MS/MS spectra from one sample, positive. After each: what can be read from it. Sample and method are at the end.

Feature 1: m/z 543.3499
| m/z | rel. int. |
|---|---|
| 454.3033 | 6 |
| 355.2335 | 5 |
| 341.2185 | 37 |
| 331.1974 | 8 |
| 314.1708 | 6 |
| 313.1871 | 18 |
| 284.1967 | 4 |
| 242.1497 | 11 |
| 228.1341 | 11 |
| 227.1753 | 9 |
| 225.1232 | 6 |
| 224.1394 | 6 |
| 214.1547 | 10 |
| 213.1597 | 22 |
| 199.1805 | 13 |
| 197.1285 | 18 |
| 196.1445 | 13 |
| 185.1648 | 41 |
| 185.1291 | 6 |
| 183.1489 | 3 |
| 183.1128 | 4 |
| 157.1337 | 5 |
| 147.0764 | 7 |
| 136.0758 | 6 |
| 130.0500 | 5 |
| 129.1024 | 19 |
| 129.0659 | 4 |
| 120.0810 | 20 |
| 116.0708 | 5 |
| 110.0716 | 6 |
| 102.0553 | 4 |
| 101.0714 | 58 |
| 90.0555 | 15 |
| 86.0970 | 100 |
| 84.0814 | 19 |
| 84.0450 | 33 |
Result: C25H47N6O7+; most likely C25H46N6O7 as [M+H]+. No structure assigned. RT = 4.0 min.
Fragment ions: 454.3033: C22H40N5O5+; 341.2185: C16H29N4O4+; 331.1974: C14H27N4O5+; 314.1708: C14H24N3O5+; 313.1871: C14H25N4O4+; 242.1497: C11H20N3O3+; 228.1341: C10H18N3O3+; 227.1753: C12H23N2O2+; 225.1232: C11H17N2O3+; 224.1394: C11H18N3O2+; 214.1547: C10H20N3O2+; 213.1597: C11H21N2O2+; 199.1805: C11H23N2O+; 197.1285: C10H17N2O2+; 196.1445: C10H18N3O+; 185.1648: C10H21N2O+; 185.1291: C9H17N2O2+; 157.1337: C8H17N2O+; 147.0764: C5H11N2O3+; 136.0758: C8H10NO+; 130.0500: C5H8NO3+; 129.0659: C5H9N2O2+; 116.0708: C5H10NO2+; 110.0716: C5H8N3+; 101.0714: C4H9N2O+; 90.0555: C3H8NO2+; 86.0970: C5H12N+; 84.0814: C5H10N+; 84.0450: C4H6NO+

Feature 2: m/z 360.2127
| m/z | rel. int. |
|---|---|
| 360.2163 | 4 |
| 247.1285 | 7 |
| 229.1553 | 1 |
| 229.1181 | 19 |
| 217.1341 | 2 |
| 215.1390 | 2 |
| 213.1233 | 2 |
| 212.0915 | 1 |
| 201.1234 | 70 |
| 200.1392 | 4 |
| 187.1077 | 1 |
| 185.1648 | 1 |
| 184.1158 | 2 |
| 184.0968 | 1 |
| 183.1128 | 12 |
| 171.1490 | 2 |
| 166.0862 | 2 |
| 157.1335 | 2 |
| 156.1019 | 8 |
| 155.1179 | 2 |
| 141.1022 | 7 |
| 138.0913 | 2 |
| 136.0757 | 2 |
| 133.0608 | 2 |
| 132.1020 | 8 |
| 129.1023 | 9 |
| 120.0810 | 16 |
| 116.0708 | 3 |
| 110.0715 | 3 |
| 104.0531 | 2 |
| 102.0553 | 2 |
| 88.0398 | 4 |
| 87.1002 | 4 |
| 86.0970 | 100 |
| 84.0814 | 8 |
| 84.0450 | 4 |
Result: Tentatively Leu-Asp-Ile, CCC(C)C(NC(=O)C(CC(=O)O)NC(=O)C(N)CC(C)C)C(=O)O or a related isomer (C16H29N3O6, [M+H]+). RT = 4.0 min.
Ranked candidates for C16H29N3O6 [M+H]+: Ile-Asp-Ile, CCC(C)C(N)C(=O)NC(CC(=O)O)C(=O)NC(C(=O)O)C(C)CC: 13%; Leu-Asp-Ile, CCC(C)C(NC(=O)C(CC(=O)O)NC(=O)C(N)CC(C)C)C(=O)O: 8%; Ile-Asp-Leu, CCC(C)C(N)C(=O)NC(CC(=O)O)C(=O)NC(CC(C)C)C(=O)O: 6%; Leu-Asp-Leu, CC(C)CC(N)C(=O)NC(CC(=O)O)C(=O)NC(CC(C)C)C(=O)O: 6%; other: 67%
Fragment ions: 360.2163: C16H30N3O6+ (precursor); 247.1285: C10H19N2O5+; 229.1181: C10H17N2O4+; 201.1234: C9H17N2O3+; 183.1128: C9H15N2O2+; 156.1019: C8H14NO2+; 141.1022: C7H13N2O+; 132.1020: C6H14NO2+; 86.0970: C5H12N+; 84.0814: C5H10N+

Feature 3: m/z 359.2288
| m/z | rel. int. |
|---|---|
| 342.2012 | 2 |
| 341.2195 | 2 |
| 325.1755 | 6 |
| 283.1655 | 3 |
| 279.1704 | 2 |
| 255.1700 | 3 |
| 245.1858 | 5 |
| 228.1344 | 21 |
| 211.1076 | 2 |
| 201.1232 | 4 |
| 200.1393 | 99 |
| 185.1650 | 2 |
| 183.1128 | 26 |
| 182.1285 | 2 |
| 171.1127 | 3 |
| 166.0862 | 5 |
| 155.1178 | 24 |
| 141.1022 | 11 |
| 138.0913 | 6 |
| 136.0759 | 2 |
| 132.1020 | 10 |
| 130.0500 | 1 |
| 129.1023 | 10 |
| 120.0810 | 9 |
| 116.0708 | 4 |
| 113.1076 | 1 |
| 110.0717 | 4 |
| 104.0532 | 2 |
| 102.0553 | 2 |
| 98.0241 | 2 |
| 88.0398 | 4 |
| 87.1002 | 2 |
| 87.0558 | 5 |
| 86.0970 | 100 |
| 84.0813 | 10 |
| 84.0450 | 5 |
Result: Tentatively Asn-Leu-Ile, CCC(C)C(NC(=O)C(CC(C)C)NC(=O)C(N)CC(N)=O)C(=O)O or a related isomer (C16H30N4O5, [M+H]+). Class: Polypeptides. RT = 4.0 min.
Fragment ions: 245.1858: C12H25N2O3+; 228.1344: C10H18N3O3+; 200.1393: C9H18N3O2+; 183.1128: C9H15N2O2+; 166.0862: C9H12NO2+; 155.1178: C8H15N2O+; 141.1022: C7H13N2O+; 138.0913: C8H12NO+; 132.1020: C6H14NO2+; 88.0398: C3H6NO2+; 87.0558: C3H7N2O+; 86.0970: C5H12N+; 84.0813: C5H10N+; 84.0450: C4H6NO+

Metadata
Source given for the study: Lingulodinium
Acquired on: Q Exactive
Preparation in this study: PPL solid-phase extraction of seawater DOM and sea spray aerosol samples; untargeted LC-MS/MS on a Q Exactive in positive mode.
Method: positive mode
Material: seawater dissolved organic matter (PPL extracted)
Setting: coastal pier, red tide bloom
Dataset: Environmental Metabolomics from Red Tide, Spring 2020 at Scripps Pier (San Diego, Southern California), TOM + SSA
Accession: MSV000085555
